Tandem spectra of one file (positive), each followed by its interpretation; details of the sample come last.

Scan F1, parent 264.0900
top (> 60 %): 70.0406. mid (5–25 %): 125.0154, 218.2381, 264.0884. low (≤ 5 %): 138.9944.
Best ion formula, uncertain: C13H15ClN3O+. Confidence 0.59. Eluted at 4.0 min.
Assigned peaks: 264.0884 C13H15ClN3O+ precursor | 138.9944 C7H4ClO+ (loss of C6H11N3) | 125.0154 C7H6Cl+ (loss of C6H9N3O)

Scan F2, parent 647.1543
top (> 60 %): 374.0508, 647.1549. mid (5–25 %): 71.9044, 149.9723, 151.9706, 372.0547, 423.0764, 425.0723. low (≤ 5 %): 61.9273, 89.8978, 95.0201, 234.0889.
No confident formula. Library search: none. Eluted at 4.2 min.

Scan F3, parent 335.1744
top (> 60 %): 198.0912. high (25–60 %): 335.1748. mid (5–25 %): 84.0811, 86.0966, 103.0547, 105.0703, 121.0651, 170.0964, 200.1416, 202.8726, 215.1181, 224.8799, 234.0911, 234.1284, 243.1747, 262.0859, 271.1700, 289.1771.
Small ions: 170.0964 C12H12N+, 121.0651 C8H9O+, 105.0703 C8H9+, 103.0547 C8H7+, 86.0966 C5H12N+, 84.0811 C5H10N+. Candidate ion formulas, none certain: C21H23N2O2+ 0.23. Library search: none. Eluted at 4.2 min.

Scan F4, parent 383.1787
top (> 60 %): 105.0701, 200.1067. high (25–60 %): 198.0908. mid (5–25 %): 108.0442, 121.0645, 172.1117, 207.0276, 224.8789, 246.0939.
Best ion formula, uncertain: C22H27N2O2S+. Confidence 0.73. Eluted at 3.8 min.
Assigned peaks: 200.1067 C13H14NO+ (loss of C9H13NOS) | 198.0908 C13H12NO+ (loss of C9H15NOS) | 172.1117 C12H14N+ | 121.0645 C8H9O+ | 108.0442 C6H6NO+ | 105.0701 C8H9+

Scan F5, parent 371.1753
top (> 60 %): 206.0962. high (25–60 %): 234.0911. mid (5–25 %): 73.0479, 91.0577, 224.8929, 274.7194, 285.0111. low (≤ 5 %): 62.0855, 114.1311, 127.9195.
Best ion formula, uncertain: C24H23N2O2+. A better scan would help confirm this. Confidence 0.72. Eluted at 3.6 min.
Assigned peaks: 234.0911 C16H12NO+ (loss of C8H11NO) | 206.0962 C15H12N+ (loss of C9H11NO2)

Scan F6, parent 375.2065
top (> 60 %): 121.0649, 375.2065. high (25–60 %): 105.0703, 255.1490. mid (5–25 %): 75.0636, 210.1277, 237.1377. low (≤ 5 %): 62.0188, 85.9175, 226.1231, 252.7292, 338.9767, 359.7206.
Ion C24H27N2O2+, likely [M+H]+ of C24H26N2O2; structure open. Confidence 0.71. Eluted at 3.8 min.
Assigned peaks: 375.2065 C24H27N2O2+ precursor | 255.1490 C16H19N2O+ (loss of C8H8O) | 226.1231 C15H16NO+ (loss of C9H11NO) | 210.1277 C15H16N+ (loss of C9H11NO2) | 121.0649 C8H9O+ | 105.0703 C8H9+

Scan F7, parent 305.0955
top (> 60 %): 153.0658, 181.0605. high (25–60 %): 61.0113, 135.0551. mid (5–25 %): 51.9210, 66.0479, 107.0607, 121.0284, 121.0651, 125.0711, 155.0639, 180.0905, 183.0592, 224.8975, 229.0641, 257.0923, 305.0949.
Neutral losses: CH4S to 257.0923. Small ions: 153.0658 C7H9N2O2+, 135.0551 C7H7N2O+, 125.0711 C6H9N2O+, 121.0651 C8H9O+, 107.0607 C6H7N2+. No confident formula. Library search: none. Eluted at 3.6 min.

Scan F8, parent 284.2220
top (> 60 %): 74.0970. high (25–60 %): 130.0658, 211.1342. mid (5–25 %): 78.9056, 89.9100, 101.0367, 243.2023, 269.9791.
Best ion formula, uncertain: C16H30NO3+. A better scan would help confirm this. Confidence 0.70. Eluted at 3.7 min.
Assigned peaks: 130.0658 C9H8N+ (loss of C7H22O3) | 74.0970 C4H12N+

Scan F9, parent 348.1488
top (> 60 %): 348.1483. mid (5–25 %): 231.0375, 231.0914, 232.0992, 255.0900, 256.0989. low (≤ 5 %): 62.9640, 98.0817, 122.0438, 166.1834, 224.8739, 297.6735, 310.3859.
Composition C24H18N3+; not identified further. A better scan would help confirm this. Eluted at 3.9 min.

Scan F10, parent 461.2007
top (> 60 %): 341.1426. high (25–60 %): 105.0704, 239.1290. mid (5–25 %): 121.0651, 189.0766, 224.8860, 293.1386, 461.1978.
Small ions: 121.0651 C8H9O+, 105.0704 C8H9+. No confident formula. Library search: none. Eluted at 3.8 min.

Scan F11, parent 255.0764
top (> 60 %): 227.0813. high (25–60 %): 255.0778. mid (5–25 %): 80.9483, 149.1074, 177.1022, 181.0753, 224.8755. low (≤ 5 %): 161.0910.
Best ion formula, uncertain: C14H11N2O3+. Confidence 0.74. Eluted at 4.1 min.
Assigned peaks: 255.0778 C14H11N2O3+ precursor | 227.0813 C13H11N2O2+ (loss of CO) | 181.0753 C12H9N2+ (loss of C2H2O3)

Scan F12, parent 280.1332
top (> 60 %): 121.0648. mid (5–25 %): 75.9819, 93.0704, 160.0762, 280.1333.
Ion C18H18NO2+, likely [M+H]+ of C18H17NO2; structure open. Confidence 0.88. Eluted at 4.1 min.
Assigned peaks: 280.1333 C18H18NO2+ precursor | 160.0762 C10H10NO+ (loss of C8H8O) | 121.0648 C8H9O+ (loss of C10H9NO) | 93.0704 C7H9+ (loss of C11H9NO2)

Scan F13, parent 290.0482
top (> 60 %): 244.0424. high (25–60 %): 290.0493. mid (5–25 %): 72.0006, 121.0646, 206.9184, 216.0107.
Best ion formula, uncertain: C14H12NO4S+. Confidence 0.67. Eluted at 4.1 min.
Assigned peaks: 290.0493 C14H12NO4S+ precursor | 244.0424 C13H10NO2S+ (loss of CH2O2) | 216.0107 C11H6NO2S+ (loss of C3H6O2) | 121.0646 C8H9O+ (loss of C6H3NO3S)

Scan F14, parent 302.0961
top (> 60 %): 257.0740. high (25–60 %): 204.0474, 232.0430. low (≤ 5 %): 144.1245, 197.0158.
Neutral losses: CH3NO to 257.0740. Candidate ion formulas, none certain: C15H16N3O2S+ 0.74. The first would be C15H15N3O2S as [M+H]+. Under C15H16N3O2S+: peaks explained: 257.0740 C14H13N2OS+, 232.0430 C12H10NO2S+, 204.0474 C11H10NOS+. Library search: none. Eluted at 3.8 min.

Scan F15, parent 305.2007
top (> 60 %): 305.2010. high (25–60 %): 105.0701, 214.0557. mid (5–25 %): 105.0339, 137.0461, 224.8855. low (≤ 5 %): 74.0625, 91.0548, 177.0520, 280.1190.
Small ions: 105.0701 C8H9+, 91.0548 C7H7+. No confident formula. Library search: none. Eluted at 4.3 min.

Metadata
Species: Escherichia coli
Acquired on: Q Exactive HF
Preparation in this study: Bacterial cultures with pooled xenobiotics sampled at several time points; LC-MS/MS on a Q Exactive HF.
Method: Q Exactive HF
Time: time point 9
Dataset: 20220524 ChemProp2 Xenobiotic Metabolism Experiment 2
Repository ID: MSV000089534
